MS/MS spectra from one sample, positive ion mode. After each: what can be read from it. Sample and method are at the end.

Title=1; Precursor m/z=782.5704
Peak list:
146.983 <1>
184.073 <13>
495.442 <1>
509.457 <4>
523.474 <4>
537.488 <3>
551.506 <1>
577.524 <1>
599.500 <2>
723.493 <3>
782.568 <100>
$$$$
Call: Ion C44H81NO8P+, likely [M+H]+ of C44H80NO8P; structure open. (p = 0.72). Eluted at 904 s.
Assigned peaks: 184.073: C5H15NO4P+; 495.442: C31H59O4+; 509.457: C32H61O4+; 523.474: C33H63O4+; 537.488: C34H65O4+; 551.506: C35H67O4+; 723.493: C41H72O8P+ (loss of C3H9N); 782.568: C44H81NO8P+ precursor

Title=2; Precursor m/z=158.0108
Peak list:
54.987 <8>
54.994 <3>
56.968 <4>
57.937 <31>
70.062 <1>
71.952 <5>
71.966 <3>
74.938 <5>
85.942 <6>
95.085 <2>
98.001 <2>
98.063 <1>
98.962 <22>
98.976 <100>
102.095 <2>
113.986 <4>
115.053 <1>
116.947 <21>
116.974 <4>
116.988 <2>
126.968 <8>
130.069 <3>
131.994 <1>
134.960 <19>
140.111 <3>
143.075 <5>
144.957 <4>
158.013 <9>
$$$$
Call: Reads as inorganic or metal-containing ion. (p = 0.80). Eluted at 958 s.

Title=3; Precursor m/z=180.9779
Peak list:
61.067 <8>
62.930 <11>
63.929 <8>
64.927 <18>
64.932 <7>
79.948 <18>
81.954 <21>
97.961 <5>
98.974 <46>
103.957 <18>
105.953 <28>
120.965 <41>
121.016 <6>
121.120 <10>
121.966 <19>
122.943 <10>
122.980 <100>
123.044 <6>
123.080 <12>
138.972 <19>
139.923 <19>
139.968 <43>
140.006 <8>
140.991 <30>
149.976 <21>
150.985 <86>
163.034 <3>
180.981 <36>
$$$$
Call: Reads as inorganic or metal-containing ion. (p = 0.80). Eluted at 959 s.

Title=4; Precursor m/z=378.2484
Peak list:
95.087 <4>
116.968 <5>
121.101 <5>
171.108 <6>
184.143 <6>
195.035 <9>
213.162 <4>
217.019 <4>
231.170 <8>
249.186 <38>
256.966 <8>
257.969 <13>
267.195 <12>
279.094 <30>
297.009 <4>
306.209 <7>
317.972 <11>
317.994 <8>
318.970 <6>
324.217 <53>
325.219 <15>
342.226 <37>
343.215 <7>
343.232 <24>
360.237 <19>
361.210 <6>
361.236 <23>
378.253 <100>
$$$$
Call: Mass differences fit 3 H2O to 324.217. Tentative formulas, best first: C18H36NO7+ (40% of fragment height). Top candidate: [M+H]+ of C18H35NO7. Under C18H36NO7+: fragments: 343.215 C18H31O6+, 342.226 C18H32NO5+, 324.217 C18H30NO4+, 306.209 C18H28NO3+, 267.195 C16H27O3+, 249.186 C16H25O2+, 121.101 C9H13+, 95.087 C7H11+. Eluted at 966 s.

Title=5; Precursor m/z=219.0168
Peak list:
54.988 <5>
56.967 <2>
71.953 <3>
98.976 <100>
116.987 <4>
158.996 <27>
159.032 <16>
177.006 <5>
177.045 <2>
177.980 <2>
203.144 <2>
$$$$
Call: Reads as metal adduct ion. (p = 0.66). Eluted at 1149 s.

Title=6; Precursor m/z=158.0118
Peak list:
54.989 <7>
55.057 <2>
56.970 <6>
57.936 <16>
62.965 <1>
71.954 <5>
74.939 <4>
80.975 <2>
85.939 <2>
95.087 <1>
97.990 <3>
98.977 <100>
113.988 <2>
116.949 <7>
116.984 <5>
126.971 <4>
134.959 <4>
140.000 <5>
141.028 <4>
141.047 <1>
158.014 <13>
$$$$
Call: Reads as inorganic or metal-containing ion. (p = 0.80). Eluted at 1154 s.

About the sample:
Sample origin: Homo sapiens
Study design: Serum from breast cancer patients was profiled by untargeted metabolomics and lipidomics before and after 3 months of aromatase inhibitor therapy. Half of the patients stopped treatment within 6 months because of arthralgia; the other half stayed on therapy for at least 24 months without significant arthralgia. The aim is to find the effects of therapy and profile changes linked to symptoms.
Time: 3 months
Material: serum
Treatment: aromatase inhibitor therapy
Method: positive mode
Clinical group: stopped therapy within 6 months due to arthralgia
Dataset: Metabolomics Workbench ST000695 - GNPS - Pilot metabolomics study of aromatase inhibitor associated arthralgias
